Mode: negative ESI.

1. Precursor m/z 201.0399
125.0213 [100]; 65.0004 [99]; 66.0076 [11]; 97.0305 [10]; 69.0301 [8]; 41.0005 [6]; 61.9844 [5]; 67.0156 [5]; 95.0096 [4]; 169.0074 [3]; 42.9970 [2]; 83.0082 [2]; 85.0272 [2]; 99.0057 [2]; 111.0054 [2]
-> Ion formula probably C8H9O6-. Much of the strong signal is not assigned to this ion.

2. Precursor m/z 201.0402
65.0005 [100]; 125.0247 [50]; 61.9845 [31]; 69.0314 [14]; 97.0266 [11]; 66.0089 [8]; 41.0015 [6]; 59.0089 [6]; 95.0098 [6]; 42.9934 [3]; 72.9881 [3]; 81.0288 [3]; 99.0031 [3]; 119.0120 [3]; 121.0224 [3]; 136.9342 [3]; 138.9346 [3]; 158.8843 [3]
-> Ion formula probably C8H9O6-. Much of the strong signal is not assigned to this ion.

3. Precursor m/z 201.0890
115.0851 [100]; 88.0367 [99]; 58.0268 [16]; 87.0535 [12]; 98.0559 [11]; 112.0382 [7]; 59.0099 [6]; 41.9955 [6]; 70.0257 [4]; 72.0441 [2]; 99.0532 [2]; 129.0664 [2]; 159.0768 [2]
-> Likely 2-[[(2S)-2-acetamidopropanoyl]amino]propanoic acid, CC(=O)NC(C)C(=O)NC(C)C(=O)O or a close isomer (C8H14N2O4, [M-H]-). Much of the strong signal is not assigned to this ion.

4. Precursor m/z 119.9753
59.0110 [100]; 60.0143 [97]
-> Ion formula probably C2H2NO3S-. Much of the strong signal is not assigned to this ion.

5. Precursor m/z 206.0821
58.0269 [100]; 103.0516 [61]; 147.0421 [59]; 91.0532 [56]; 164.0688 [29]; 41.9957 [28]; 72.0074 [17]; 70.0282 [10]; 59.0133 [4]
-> Likely N-acetylphenylalanine, CC(=O)NC(Cc1ccccc1)C(=O)O (C11H13NO3, [M-H]-). Much of the strong signal is not assigned to this ion.

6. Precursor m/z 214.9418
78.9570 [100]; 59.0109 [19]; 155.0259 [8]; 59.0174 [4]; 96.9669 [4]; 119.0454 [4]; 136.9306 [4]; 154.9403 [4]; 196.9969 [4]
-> Reads as inorganic or metal-containing ion.

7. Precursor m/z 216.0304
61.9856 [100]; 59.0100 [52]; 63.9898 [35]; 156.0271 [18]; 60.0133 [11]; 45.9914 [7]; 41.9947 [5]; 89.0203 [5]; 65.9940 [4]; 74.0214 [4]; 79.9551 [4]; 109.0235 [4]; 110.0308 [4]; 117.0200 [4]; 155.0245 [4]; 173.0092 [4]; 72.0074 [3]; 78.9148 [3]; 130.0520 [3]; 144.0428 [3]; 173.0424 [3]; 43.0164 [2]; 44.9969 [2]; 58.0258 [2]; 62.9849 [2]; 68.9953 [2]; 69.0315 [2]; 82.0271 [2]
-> Ion formula probably C11H6NO4-. Much of the strong signal is not assigned to this ion.

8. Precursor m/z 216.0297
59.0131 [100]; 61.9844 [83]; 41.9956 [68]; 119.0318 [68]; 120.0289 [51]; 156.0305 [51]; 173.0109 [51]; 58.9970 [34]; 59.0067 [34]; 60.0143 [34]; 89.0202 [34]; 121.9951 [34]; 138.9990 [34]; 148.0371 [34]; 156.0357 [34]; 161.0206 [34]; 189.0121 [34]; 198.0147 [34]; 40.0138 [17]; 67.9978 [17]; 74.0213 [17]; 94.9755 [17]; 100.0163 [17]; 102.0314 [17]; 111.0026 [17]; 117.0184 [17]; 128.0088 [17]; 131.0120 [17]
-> Small ions: 59.0131 C2H3O2-.

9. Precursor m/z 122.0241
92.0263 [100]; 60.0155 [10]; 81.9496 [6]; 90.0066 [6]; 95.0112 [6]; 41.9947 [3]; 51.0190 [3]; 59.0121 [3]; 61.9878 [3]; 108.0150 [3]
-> Ranked ion formulas (unconfirmed): C6H4NO2- (40% of fragment height). If right, neutral C6H5NO2, [M-H]-.

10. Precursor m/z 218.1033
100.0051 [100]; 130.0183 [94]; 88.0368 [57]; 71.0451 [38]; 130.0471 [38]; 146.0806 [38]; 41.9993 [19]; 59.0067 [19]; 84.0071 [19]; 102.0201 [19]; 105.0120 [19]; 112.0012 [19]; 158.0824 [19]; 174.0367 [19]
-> Ion formula probably C9H16NO5-.

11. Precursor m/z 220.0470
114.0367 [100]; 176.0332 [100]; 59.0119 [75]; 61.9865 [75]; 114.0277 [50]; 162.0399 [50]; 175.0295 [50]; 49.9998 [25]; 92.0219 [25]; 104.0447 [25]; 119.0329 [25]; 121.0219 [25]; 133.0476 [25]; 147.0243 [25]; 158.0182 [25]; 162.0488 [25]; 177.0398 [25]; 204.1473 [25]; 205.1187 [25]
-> Precursor loses HNCO to 177.0398. Small ions: 59.0119 C2H3O2-.

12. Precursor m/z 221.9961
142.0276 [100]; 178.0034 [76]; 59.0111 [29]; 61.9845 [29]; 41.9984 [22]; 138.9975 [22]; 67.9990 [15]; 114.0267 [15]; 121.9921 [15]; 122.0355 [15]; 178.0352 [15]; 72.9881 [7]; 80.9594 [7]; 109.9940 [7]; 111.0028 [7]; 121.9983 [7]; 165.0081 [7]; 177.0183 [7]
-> Ranked ion formulas (unconfirmed): C10H5ClNO3- (39% of fragment height). Precursor loses CO2 to 178.0034.

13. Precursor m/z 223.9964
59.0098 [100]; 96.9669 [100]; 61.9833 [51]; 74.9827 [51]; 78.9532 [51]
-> Reads as inorganic or metal-containing ion.

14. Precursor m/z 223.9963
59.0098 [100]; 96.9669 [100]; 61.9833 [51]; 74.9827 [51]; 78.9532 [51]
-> Reads as inorganic or metal-containing ion.

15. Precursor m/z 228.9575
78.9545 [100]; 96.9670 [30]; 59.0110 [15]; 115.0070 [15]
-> Reads as inorganic or metal-containing ion.

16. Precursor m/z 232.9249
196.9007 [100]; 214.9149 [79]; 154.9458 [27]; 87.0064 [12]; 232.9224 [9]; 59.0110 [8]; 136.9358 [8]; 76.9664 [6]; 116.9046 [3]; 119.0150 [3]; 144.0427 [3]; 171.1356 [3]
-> Reads as inorganic or metal-containing ion.

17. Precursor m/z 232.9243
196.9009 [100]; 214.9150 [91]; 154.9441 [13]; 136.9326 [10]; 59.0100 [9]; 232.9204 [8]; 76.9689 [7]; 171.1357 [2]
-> Reads as inorganic or metal-containing ion.

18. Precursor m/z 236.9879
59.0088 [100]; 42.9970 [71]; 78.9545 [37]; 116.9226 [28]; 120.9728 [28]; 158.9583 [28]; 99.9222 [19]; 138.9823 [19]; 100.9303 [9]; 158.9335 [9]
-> Reads as inorganic or metal-containing ion.

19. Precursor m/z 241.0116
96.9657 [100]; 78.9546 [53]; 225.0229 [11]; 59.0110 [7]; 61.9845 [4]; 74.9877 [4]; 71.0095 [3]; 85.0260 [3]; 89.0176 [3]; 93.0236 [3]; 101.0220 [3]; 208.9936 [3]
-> Ranked ion formulas (unconfirmed): C9H9N2O2S2- (55% of fragment height). If right, neutral C9H10N2O2S2, [M-H]-.
